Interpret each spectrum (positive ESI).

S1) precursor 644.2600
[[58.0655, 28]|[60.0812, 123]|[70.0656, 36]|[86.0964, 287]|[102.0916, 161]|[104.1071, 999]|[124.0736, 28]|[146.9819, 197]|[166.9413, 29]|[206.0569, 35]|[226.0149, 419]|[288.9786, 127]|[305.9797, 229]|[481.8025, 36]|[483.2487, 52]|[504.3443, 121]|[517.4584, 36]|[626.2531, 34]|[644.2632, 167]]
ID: Fragments with one fitting formula: 104.1071 C5H14NO+, 102.0916 C5H12NO+, 86.0964 C5H12N+, 60.0812 C3H10N+. Ranked ion formulas (unconfirmed): C31H44NNaO10P+, score 0.41. Observed at 6.4 min.

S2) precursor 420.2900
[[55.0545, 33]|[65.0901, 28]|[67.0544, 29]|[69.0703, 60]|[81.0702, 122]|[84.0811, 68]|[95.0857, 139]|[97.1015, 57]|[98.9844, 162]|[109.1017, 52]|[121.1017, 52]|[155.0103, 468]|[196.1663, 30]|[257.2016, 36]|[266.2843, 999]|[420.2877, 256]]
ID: Fragments with one fitting formula: 121.1017 C9H13+, 109.1017 C8H13+, 97.1015 C7H13+, 95.0857 C7H11+, 84.0811 C5H10N+, 81.0702 C6H9+, 69.0703 C5H9+. Observed at 6.3 min.

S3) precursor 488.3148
[[55.0549, 46] C4H7+|[62.0603, 50] C2H8NO+|[67.0546, 236] C5H7+|[69.0703, 49] C5H9+|[70.0656, 63] C4H8N+|[79.0546, 61] C6H7+|[81.0701, 320] C6H9+|[91.0545, 38]|[93.0699, 195] C7H9+|[95.0857, 236] C7H11+|[98.9843, 54] H4O4P+|[104.1069, 144] C5H14NO+|[105.0699, 49] C8H9+|[107.0856, 46] C8H11+|[109.1013, 127] C8H13+|[121.1010, 68] C9H13+|[131.0857, 55] C10H11+|[135.1166, 62] C10H15+|[140.1443, 38]|[147.1161, 39]|[155.0101, 60] C3H8O5P+|[273.2574, 137] C20H33+|[316.3001, 563] C22H38N+|[334.3103, 999] C22H40NO+|[335.3144, 66]|[414.2751, 58]|[470.3040, 506] C25H45NO5P+|[488.3147, 565] C25H47NO6P+ precursor]
ID: Likely formula C25H46NO6P ([M+H]+, ion C25H47NO6P+). (p = 0.85). Observed at 6.4 min.
Chance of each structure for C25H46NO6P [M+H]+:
CCCCCC=CCC=CCC=CCC=CCCCCNCCOP(=O)(O)OCC(O)CO (in silico) (0.14)
CCCCCC=CCC=CCCCCCCCCC#COCC(O)COP(=O)(O)OCCN (0.06)
other (0.80)

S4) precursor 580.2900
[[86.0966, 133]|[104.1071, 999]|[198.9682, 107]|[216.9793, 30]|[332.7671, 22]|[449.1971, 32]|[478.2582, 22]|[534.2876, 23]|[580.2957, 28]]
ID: Fragments with one fitting formula: 104.1071 C5H14NO+, 86.0966 C5H12N+. Observed at 6.3 min.

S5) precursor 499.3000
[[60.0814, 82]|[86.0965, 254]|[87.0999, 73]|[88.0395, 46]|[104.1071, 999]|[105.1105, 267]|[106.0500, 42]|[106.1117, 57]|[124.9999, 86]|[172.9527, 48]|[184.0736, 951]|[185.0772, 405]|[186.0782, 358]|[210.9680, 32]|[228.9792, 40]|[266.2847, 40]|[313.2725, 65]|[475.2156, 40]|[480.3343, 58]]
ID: Fragments with one fitting formula: 104.1071 C5H14NO+, 86.0965 C5H12N+, 60.0814 C3H10N+. Observed at 6.4 min.

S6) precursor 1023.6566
[[70.0654, 25]|[86.0966, 178] C5H12N+|[104.1071, 999] C5H14NO+|[146.9819, 110]|[184.0740, 28]|[339.2899, 24]|[443.2538, 77]|[485.2649, 278]|[486.2661, 24]|[502.3252, 80]|[544.3386, 250]]
ID: Ion formula probably C48H87N12O12+. This ion alone may not settle the call. (p = 0.59). Observed at 6.4 min.

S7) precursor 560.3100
[[86.0966, 240] C5H12N+|[104.1071, 999] C5H14NO+|[184.0730, 40]|[501.2404, 119] C23H43KO7P+|[526.7023, 22]|[560.3157, 33] C26H52KNO7P+ precursor]
ID: Probably LPC 18:1, C26H52NO7P, as [M+K]+. (p = 0.89). Observed at 6.4 min.

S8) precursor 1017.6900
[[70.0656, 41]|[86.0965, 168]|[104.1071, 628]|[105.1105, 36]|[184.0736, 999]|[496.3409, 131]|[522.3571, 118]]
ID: Fragments with one fitting formula: 104.1071 C5H14NO+, 86.0965 C5H12N+. Observed at 6.3 min.

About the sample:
Organism or sample type: Mus musculus
MS platform: Q Exactive
Run details: extract: methanol-water (1:1); method: reverse phase C18, positive ESI, Q Exactive; material: colon
Project: ABX 3D Mouse Plates 1-16
